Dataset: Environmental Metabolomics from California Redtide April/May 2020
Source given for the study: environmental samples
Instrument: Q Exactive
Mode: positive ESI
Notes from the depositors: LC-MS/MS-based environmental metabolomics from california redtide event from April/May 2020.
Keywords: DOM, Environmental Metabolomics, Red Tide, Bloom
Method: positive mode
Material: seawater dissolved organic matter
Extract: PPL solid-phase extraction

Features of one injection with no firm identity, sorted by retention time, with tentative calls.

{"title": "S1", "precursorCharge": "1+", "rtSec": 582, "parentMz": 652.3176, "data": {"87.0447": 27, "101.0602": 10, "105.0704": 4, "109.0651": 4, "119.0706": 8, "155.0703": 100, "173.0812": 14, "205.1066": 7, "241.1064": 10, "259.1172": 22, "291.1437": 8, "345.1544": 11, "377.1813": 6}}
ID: Likely formula C29H46O15 ([M+NH4]+, ion C29H50NO15+). Likely class: Carboxylic acids and derivatives. Estimated probability 0.90.
Structure candidates for C29H46O15 [M+NH4]+, most likely first: COC(=O)CC(C)OC(=O)CC(C)OC(=O)CC(C)OC(=O)CC(C)OC(=O)CC(C)OC(=O)CC(C)OC(=O)CC(C)O (in silico) 15% | not listed 85%
Annotated peaks: 377.1813 C17H29O9+ | 345.1544 C16H25O8+ | 291.1437 C13H23O7+ | 259.1172 C12H19O6+ | 241.1064 C12H17O5+ | 205.1066 C9H17O5+ | 173.0812 C8H13O4+ | 155.0703 C8H11O3+ | 119.0706 C5H11O3+ | 109.0651 C7H9O+ | 105.0704 C8H9+ | 101.0602 C5H9O2+ | 87.0447 C4H7O2+

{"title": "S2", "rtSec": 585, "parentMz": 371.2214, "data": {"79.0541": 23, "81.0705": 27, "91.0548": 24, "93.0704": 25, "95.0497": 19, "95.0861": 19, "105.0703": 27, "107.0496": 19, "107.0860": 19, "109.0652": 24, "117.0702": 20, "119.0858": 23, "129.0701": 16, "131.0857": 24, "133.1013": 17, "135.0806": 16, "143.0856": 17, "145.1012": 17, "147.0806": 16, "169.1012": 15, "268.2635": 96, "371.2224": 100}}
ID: Ion formula C23H31O4+; adduct and structure open. Estimated probability 1.00.
Annotated peaks: 371.2224 C23H31O4+ precursor | 169.1012 C13H13+ | 147.0806 C10H11O+ | 145.1012 C11H13+ | 143.0856 C11H11+ | 135.0806 C9H11O+ | 133.1013 C10H13+ | 131.0857 C10H11+ | 129.0701 C10H9+ | 119.0858 C9H11+ | 117.0702 C9H9+ | 109.0652 C7H9O+ | 107.0860 C8H11+ | 107.0496 C7H7O+ | 105.0703 C8H9+ | 95.0861 C7H11+ | 95.0497 C6H7O+ | 93.0704 C7H9+ | 91.0548 C7H7+ | 81.0705 C6H9+ | 79.0541 C6H7+

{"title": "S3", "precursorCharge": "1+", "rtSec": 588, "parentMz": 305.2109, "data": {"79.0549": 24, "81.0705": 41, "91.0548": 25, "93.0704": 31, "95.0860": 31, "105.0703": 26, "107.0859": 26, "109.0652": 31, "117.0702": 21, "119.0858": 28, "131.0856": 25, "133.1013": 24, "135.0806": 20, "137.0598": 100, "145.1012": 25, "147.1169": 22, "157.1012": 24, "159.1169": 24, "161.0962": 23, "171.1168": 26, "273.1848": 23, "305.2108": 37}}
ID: Ion formula C19H29O3+; adduct and structure open. A better scan would help confirm this. Estimated probability 0.98.
Annotated peaks: 305.2108 C19H29O3+ precursor | 273.1848 C18H25O2+ loss of CH4O | 171.1168 C13H15+ | 161.0962 C11H13O+ | 159.1169 C12H15+ | 157.1012 C12H13+ | 147.1169 C11H15+ | 145.1012 C11H13+ | 137.0598 C8H9O2+ | 135.0806 C9H11O+ | 133.1013 C10H13+ | 131.0856 C10H11+ | 119.0858 C9H11+ | 117.0702 C9H9+ | 109.0652 C7H9O+ | 107.0859 C8H11+ | 105.0703 C8H9+ | 95.0860 C7H11+ | 93.0704 C7H9+ | 91.0548 C7H7+ | 81.0705 C6H9+ | 79.0549 C6H7+

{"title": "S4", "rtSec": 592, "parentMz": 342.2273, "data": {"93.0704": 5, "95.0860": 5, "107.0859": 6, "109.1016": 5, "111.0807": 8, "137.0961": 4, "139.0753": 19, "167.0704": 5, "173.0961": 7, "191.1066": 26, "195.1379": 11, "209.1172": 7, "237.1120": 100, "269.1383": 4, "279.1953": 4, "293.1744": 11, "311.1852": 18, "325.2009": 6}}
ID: Likely formula C18H28O5 ([M+NH4]+, ion C18H32NO5+). Some main peaks are unassigned, so the spectrum may be mixed.

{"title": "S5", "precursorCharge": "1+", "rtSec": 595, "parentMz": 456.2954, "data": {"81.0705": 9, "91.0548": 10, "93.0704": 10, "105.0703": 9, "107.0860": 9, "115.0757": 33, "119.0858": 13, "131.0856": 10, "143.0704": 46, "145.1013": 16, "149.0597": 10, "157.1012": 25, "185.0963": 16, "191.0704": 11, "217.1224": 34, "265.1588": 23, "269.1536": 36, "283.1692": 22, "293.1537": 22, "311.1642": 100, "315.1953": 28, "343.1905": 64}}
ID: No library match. No confident formula. By mass alone: 157.1012 C12H13+, 145.1013 C11H13+, 143.0704 C7H11O3+, 131.0856 C10H11+, 119.0858 C9H11+, 115.0757 C6H11O2+, 107.0860 C8H11+, 105.0703 C8H9+, 93.0704 C7H9+, 91.0548 C7H7+, 81.0705 C6H9+.

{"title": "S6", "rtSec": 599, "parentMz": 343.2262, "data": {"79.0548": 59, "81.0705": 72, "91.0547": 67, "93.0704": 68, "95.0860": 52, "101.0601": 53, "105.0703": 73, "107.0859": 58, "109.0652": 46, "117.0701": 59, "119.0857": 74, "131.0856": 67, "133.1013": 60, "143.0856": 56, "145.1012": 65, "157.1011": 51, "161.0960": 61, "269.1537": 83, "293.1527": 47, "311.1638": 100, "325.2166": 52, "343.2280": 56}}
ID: Ion formula C22H31O3+; adduct and structure open. Estimated probability 1.00.
Annotated peaks: 343.2280 C22H31O3+ precursor | 325.2166 C22H29O2+ loss of H2O | 269.1537 C18H21O2+ loss of C4H10O | 161.0960 C11H13O+ | 157.1011 C12H13+ | 145.1012 C11H13+ | 143.0856 C11H11+ | 133.1013 C10H13+ | 131.0856 C10H11+ | 119.0857 C9H11+ | 117.0701 C9H9+ | 109.0652 C7H9O+ | 107.0859 C8H11+ | 105.0703 C8H9+ | 101.0601 C5H9O2+ | 95.0860 C7H11+ | 93.0704 C7H9+ | 91.0547 C7H7+ | 81.0705 C6H9+ | 79.0548 C6H7+

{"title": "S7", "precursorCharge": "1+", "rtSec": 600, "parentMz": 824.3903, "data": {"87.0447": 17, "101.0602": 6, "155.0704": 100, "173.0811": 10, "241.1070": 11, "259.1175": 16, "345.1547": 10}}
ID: Likely formula C37H58O19 ([M+NH4]+, ion C37H62NO19+). Likely class: Carboxylic acids and derivatives. Estimated probability 0.84.
Structure candidates for C37H58O19 [M+NH4]+, most likely first: COC(=O)CC(C)OC(=O)CC(C)OC(=O)CC(C)OC(=O)CC(C)OC(=O)CC(C)OC(=O)CC(C)OC(=O)CC(C)OC(=O)CC(C)OC(=O)CC(C)O (in silico) 16% | COC(C)CC(=O)OC(C)CC(=O)OC(C)CC(=O)OC(C)CC(=O)OC(C)CC(=O)OC(C)CC(=O)OC(C)CC(=O)OC(C)CC(=O)OC(C)CC(=O)O (in silico) 3% | not listed 81%
Annotated peaks: 345.1547 C16H25O8+ | 259.1175 C12H19O6+ | 241.1070 C12H17O5+ | 173.0811 C8H13O4+ | 155.0704 C8H11O3+ | 101.0602 C5H9O2+ | 87.0447 C4H7O2+

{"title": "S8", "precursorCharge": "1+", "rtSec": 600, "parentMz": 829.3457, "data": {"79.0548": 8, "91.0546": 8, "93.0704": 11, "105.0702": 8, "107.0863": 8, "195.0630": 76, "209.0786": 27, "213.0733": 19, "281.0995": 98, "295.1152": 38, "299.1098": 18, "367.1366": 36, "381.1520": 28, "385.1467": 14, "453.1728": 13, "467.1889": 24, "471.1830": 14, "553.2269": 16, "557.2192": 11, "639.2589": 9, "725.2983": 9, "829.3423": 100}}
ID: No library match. No confident formula. By mass alone: 105.0702 C8H9+, 93.0704 C7H9+, 91.0546 C7H7+, 79.0548 C6H7+.

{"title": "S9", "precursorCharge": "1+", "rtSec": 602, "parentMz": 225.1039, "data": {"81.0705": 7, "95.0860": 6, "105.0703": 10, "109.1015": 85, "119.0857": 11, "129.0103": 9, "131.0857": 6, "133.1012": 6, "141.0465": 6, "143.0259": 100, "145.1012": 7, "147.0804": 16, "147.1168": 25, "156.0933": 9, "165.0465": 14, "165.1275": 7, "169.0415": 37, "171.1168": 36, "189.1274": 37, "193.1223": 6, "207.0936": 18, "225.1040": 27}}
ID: Likely formula C13H17ClO ([M+H]+, ion C13H18ClO+). Estimated probability 0.79.
Annotated peaks: 225.1040 C13H18ClO+ precursor | 207.0936 C13H16Cl+ loss of H2O | 189.1274 C13H17O+ loss of HCl | 171.1168 C13H15+ loss of H3ClO | 169.0415 C9H10ClO+ loss of C4H8 | 165.1275 C11H17O+ loss of C2HCl | 165.0465 C10H10Cl+ loss of C3H8O | 147.1168 C11H15+ loss of C2H3ClO | 147.0804 C10H11O+ loss of C3H7Cl | 145.1012 C11H13+ loss of C2H5ClO | 143.0259 C7H8ClO+ loss of C6H10 | 141.0465 C8H10Cl+ loss of C5H8O | 133.1012 C10H13+ loss of C3H5ClO | 131.0857 C10H11+ loss of C3H7ClO | 129.0103 C6H6ClO+ loss of C7H12 | 119.0857 C9H11+ | 109.1015 C8H13+ | 105.0703 C8H9+ | 95.0860 C7H11+ | 81.0705 C6H9+

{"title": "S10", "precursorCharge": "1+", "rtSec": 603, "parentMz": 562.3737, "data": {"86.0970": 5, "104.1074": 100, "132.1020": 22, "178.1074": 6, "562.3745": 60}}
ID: [M+H]+ of C32H51NO7; a weak lead is LDGCC 22:6, CCC=CCC=CCC=CCC=CCC=CCC=CCCC(=O)OCC(O)COC(OCC[N+](C)(C)C)C(=O)[O-] or something close to it. Likely class: Glycerolipids. Estimated probability 0.66.
Structure candidates for C32H51NO7 [M+H]+, most likely first: LDGCC 22:6, CCC=CCC=CCC=CCC=CCC=CCC=CCCC(=O)OCC(O)COC(OCC[N+](C)(C)C)C(=O)[O-] 66% | CCC=CCC=CCC=CCC=CCC=CCC=CCCC(=O)OC(CO)COC(OCC[N+](C)(C)C)C(=O)[O-] (in silico) 3% | not listed 31%
Annotated peaks: 562.3745 C32H52NO7+ precursor | 178.1074 C7H16NO4+ | 132.1020 C6H14NO2+ | 104.1074 C5H14NO+ | 86.0970 C5H12N+

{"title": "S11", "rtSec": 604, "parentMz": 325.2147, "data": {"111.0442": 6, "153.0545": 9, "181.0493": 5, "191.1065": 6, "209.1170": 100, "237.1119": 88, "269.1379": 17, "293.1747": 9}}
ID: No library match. No confident formula. By mass alone: 111.0442 C6H7O2+.

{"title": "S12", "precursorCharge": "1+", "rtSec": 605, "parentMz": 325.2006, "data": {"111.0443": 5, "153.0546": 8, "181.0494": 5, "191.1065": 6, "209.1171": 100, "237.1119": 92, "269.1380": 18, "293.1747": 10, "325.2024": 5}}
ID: Likely formula C18H28O5 ([M+H]+, ion C18H29O5+). Estimated probability 0.83.
Annotated peaks: 325.2024 C18H29O5+ precursor | 293.1747 C17H25O4+ loss of CH4O | 269.1380 C14H21O5+ loss of C4H8 | 237.1119 C13H17O4+ loss of C5H12O | 209.1171 C12H17O3+ | 191.1065 C12H15O2+ | 181.0494 C9H9O4+ | 153.0546 C8H9O3+ | 111.0443 C6H7O2+

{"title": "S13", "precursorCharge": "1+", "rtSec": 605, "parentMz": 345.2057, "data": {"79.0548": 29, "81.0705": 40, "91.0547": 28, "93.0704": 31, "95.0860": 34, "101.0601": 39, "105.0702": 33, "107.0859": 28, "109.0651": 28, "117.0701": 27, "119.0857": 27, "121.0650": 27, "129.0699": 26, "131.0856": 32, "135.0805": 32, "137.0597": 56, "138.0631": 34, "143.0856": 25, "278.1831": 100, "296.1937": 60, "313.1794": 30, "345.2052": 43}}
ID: Ion formula C21H29O4+; adduct and structure open. Estimated probability 0.99.
Annotated peaks: 345.2052 C21H29O4+ precursor | 313.1794 C20H25O3+ loss of CH4O | 143.0856 C11H11+ | 137.0597 C8H9O2+ | 135.0805 C9H11O+ | 131.0856 C10H11+ | 129.0699 C10H9+ | 121.0650 C8H9O+ | 119.0857 C9H11+ | 117.0701 C9H9+ | 109.0651 C7H9O+ | 107.0859 C8H11+ | 105.0702 C8H9+ | 101.0601 C5H9O2+ | 95.0860 C7H11+ | 93.0704 C7H9+ | 91.0547 C7H7+ | 81.0705 C6H9+ | 79.0548 C6H7+

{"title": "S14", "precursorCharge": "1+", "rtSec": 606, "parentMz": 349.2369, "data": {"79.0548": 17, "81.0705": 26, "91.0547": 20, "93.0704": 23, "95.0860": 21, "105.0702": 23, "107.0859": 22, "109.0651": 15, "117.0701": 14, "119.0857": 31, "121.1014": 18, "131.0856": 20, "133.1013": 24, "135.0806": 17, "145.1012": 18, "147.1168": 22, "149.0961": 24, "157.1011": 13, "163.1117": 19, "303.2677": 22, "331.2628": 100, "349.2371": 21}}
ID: Ion formula C21H33O4+; adduct and structure open. Estimated probability 1.00.
Annotated peaks: 349.2371 C21H33O4+ precursor | 163.1117 C11H15O+ | 157.1011 C12H13+ | 149.0961 C10H13O+ | 147.1168 C11H15+ | 145.1012 C11H13+ | 135.0806 C9H11O+ | 133.1013 C10H13+ | 131.0856 C10H11+ | 121.1014 C9H13+ | 119.0857 C9H11+ | 117.0701 C9H9+ | 109.0651 C7H9O+ | 107.0859 C8H11+ | 105.0702 C8H9+ | 95.0860 C7H11+ | 93.0704 C7H9+ | 91.0547 C7H7+ | 81.0705 C6H9+ | 79.0548 C6H7+

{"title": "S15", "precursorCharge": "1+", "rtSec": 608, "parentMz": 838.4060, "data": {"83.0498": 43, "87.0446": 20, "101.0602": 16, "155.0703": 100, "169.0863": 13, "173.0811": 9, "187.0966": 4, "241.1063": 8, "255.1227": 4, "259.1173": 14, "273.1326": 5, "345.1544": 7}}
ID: Likely formula C38H60O19 ([M+NH4]+, ion C38H64NO19+). Estimated probability 0.84.
Annotated peaks: 345.1544 C16H25O8+ | 273.1326 C13H21O6+ | 259.1173 C12H19O6+ | 255.1227 C13H19O5+ | 187.0966 C9H15O4+ | 173.0811 C8H13O4+ | 169.0863 C9H13O3+ | 155.0703 C8H11O3+ | 101.0602 C5H9O2+ | 87.0446 C4H7O2+ | 83.0498 C5H7O+
